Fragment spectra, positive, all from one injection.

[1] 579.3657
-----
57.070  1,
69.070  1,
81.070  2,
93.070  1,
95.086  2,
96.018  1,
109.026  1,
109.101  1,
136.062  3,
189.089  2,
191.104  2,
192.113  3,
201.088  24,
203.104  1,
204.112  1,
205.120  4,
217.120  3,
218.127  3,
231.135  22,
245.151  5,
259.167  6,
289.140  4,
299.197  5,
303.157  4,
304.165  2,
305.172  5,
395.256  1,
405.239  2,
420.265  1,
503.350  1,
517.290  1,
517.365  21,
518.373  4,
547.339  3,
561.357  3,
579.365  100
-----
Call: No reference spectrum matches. No formula scored well. By mass alone: 136.062 C5H6N5+, 95.086 C7H11+, 81.070 C6H9+. RT = 421 s

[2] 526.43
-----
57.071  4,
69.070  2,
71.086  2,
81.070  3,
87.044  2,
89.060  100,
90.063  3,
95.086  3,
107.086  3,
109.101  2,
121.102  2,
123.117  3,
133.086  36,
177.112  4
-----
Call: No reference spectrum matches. No formula scored well. By mass alone: 89.060 C4H9O2+. Possible markers: 89.060 (polyethylene glycol unit). RT = 424 s

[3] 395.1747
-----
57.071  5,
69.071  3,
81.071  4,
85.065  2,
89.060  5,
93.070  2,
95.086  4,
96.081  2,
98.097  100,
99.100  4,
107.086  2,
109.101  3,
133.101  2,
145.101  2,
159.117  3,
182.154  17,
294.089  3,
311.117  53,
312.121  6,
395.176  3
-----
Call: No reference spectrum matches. No formula scored well. By mass alone: 98.097 C6H12N+. RT = 432 s

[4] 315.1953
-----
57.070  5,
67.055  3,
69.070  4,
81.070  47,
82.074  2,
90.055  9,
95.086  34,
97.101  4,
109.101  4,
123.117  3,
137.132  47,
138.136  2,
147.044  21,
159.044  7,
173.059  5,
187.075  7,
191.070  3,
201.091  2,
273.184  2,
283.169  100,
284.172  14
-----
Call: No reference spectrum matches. No formula scored well. By mass alone: 137.132 C10H17+, 95.086 C7H11+, 90.055 C3H8NO2+, 81.070 C6H9+, 57.070 C4H9+. RT = 421 s

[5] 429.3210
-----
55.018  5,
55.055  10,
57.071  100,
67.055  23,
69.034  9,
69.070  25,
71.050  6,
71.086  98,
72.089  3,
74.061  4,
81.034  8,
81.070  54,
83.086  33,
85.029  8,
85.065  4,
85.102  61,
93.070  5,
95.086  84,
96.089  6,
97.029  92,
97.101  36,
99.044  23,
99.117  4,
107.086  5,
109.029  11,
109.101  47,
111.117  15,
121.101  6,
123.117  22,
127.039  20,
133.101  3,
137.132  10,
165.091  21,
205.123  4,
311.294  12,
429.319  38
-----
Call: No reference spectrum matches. No formula scored well. By mass alone: 137.132 C10H17+, 127.039 C6H7O3+, 111.117 C8H15+, 109.101 C8H13+, 109.029 C6H5O2+, 107.086 C8H11+, 99.044 C5H7O2+, 97.101 C7H13+, 97.029 C5H5O2+, 95.086 C7H11+, 93.070 C7H9+, 85.102 C6H13+, 85.029 C4H5O2+, 83.086 C6H11+, 81.070 C6H9+, 81.034 C5H5O+, 71.086 C5H11+, 71.050 C4H7O+, 69.070 C5H9+, 69.034 C4H5O+, 67.055 C5H7+, 55.018 C3H3O+. RT = 423 s

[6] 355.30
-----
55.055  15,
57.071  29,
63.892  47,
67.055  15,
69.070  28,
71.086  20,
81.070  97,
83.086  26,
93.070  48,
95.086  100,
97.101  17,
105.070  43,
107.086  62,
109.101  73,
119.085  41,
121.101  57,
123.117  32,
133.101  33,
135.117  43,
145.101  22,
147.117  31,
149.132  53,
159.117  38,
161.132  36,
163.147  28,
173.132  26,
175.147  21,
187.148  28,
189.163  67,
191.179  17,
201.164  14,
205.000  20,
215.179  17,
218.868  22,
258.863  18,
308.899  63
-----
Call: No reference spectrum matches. No formula scored well. By mass alone: 173.132 C13H17+, 161.132 C12H17+, 159.117 C12H15+, 149.132 C11H17+, 119.085 C9H11+, 109.101 C8H13+, 107.086 C8H11+, 105.070 C8H9+, 97.101 C7H13+, 95.086 C7H11+, 93.070 C7H9+, 83.086 C6H11+, 81.070 C6H9+, 71.086 C5H11+, 69.070 C5H9+, 67.055 C5H7+, 55.055 C4H7+. RT = 430 s

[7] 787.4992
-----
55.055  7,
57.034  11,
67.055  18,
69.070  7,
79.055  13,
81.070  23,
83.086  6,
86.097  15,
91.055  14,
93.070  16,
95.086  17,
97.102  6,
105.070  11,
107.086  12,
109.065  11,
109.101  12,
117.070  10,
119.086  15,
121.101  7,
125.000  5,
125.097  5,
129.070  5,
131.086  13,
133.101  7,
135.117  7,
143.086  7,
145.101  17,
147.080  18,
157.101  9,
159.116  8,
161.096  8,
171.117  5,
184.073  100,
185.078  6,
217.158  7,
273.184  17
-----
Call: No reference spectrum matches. No formula scored well. By mass alone: 157.101 C12H13+, 143.086 C11H11+, 131.086 C10H11+, 129.070 C10H9+, 125.097 C8H13O+, 119.086 C9H11+, 117.070 C9H9+, 109.101 C8H13+, 109.065 C7H9O+, 107.086 C8H11+, 105.070 C8H9+, 97.102 C7H13+, 95.086 C7H11+, 93.070 C7H9+, 91.055 C7H7+, 86.097 C5H12N+, 83.086 C6H11+, 81.070 C6H9+, 79.055 C6H7+, 69.070 C5H9+, 67.055 C5H7+. RT = 424 s

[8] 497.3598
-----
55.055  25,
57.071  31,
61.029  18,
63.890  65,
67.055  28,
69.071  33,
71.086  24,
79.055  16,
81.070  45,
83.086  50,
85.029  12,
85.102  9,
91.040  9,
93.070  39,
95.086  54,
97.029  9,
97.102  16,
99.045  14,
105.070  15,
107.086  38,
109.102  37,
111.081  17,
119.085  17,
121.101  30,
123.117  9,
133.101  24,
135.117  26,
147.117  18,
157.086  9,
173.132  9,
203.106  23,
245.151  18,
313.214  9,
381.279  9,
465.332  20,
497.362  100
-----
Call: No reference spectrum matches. No formula scored well. By mass alone: 173.132 C13H17+, 157.086 C8H13O3+, 119.085 C9H11+, 111.081 C7H11O+, 109.102 C8H13+, 107.086 C8H11+, 105.070 C8H9+, 99.045 C5H7O2+, 97.102 C7H13+, 97.029 C5H5O2+, 95.086 C7H11+, 93.070 C7H9+, 91.040 C3H7O3+, 85.102 C6H13+, 83.086 C6H11+, 81.070 C6H9+, 79.055 C6H7+, 71.086 C5H11+, 67.055 C5H7+, 61.029 C2H5O2+. RT = 429 s

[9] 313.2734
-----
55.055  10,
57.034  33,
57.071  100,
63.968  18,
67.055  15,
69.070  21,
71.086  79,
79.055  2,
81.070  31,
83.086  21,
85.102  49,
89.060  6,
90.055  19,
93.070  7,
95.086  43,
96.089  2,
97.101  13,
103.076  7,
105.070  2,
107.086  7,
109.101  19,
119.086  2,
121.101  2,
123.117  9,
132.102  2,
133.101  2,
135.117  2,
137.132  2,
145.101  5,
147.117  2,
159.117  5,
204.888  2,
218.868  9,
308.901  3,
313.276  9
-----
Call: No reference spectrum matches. No formula scored well. By mass alone: 109.101 C8H13+, 107.086 C8H11+, 103.076 C5H11O2+, 97.101 C7H13+, 95.086 C7H11+, 93.070 C7H9+, 90.055 C3H8NO2+, 89.060 C4H9O2+, 85.102 C6H13+, 83.086 C6H11+, 81.070 C6H9+, 71.086 C5H11+, 69.070 C5H9+, 67.055 C5H7+. RT = 427 s

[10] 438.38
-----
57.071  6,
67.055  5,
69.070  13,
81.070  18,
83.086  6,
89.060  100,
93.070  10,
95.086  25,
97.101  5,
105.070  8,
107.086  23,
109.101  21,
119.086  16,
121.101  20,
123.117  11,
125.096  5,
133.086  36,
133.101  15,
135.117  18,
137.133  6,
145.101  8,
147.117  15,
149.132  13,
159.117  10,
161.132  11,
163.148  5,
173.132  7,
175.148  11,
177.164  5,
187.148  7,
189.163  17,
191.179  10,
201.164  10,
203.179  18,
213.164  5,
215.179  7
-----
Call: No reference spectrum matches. No formula scored well. By mass alone: 173.132 C13H17+, 161.132 C12H17+, 159.117 C12H15+, 149.132 C11H17+, 137.133 C10H17+, 119.086 C9H11+, 109.101 C8H13+, 107.086 C8H11+, 105.070 C8H9+, 95.086 C7H11+, 93.070 C7H9+, 89.060 C4H9O2+, 83.086 C6H11+, 81.070 C6H9+, 69.070 C5H9+, 67.055 C5H7+. Possible markers: 89.060 (polyethylene glycol unit). RT = 423 s

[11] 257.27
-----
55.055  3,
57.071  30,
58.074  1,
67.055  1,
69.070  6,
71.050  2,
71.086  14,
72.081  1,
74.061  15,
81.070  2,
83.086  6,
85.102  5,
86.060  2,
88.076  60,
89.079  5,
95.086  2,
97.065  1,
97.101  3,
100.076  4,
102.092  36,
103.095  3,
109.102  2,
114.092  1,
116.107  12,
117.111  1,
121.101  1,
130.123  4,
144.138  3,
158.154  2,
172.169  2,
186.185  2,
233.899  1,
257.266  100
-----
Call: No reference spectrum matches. No formula scored well. RT = 429 s

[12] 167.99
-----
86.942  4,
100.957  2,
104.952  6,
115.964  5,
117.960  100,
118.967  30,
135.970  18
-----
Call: Likely inorganic or metal-containing ion. (p = 0.80). RT = 430 s

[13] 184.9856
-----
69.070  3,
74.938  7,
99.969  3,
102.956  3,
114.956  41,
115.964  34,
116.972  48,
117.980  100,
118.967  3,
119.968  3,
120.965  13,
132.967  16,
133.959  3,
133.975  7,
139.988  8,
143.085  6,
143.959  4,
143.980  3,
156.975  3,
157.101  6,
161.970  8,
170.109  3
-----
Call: Likely inorganic or metal-containing ion. (p = 0.80). RT = 432 s

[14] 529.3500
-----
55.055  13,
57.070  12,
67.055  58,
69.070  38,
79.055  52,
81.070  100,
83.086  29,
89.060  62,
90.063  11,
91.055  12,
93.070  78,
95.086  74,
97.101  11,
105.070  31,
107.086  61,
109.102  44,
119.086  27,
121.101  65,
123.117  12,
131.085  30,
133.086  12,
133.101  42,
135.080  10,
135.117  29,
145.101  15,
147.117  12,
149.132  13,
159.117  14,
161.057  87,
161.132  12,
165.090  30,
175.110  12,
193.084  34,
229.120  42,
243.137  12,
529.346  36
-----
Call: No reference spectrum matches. No formula scored well. By mass alone: 161.132 C12H17+, 159.117 C12H15+, 149.132 C11H17+, 135.080 C9H11O+, 131.085 C10H11+, 119.086 C9H11+, 109.102 C8H13+, 107.086 C8H11+, 105.070 C8H9+, 97.101 C7H13+, 95.086 C7H11+, 93.070 C7H9+, 91.055 C7H7+, 89.060 C4H9O2+, 83.086 C6H11+, 81.070 C6H9+, 79.055 C6H7+, 69.070 C5H9+, 67.055 C5H7+, 57.070 C4H9+, 55.055 C4H7+. Possible markers: 89.060 (polyethylene glycol unit). RT = 423 s

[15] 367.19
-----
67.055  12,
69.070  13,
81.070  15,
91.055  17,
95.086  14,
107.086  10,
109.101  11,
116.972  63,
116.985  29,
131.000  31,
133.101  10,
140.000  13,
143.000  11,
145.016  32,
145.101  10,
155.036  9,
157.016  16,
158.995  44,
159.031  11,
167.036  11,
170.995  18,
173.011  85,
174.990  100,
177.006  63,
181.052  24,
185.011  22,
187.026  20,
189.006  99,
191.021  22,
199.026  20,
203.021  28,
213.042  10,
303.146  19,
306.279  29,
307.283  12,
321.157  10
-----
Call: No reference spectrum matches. No formula scored well. By mass alone: 109.101 C8H13+, 107.086 C8H11+, 95.086 C7H11+, 91.055 C7H7+, 81.070 C6H9+, 69.070 C5H9+, 67.055 C5H7+. Possible markers: 91.055 (benzyl or tropylium). RT = 425 s

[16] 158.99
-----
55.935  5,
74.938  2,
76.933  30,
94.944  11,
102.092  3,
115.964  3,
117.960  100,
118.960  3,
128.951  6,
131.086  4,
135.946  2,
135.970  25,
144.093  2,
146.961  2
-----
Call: Likely inorganic or metal-containing ion. (p = 0.80). RT = 429 s

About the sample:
Organism or sample type: Euphorbiaceae
Instrument: Q-Exactive Plus
Preparation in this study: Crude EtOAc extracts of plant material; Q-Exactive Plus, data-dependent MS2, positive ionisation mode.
Setting: New Caledonia
Extract: ethyl acetate
Material: plant crude extract
Method: Q-Exactive Plus, ddMS2, positive mode
Data set: New Caledonian Euphorbiaceae part1
Repository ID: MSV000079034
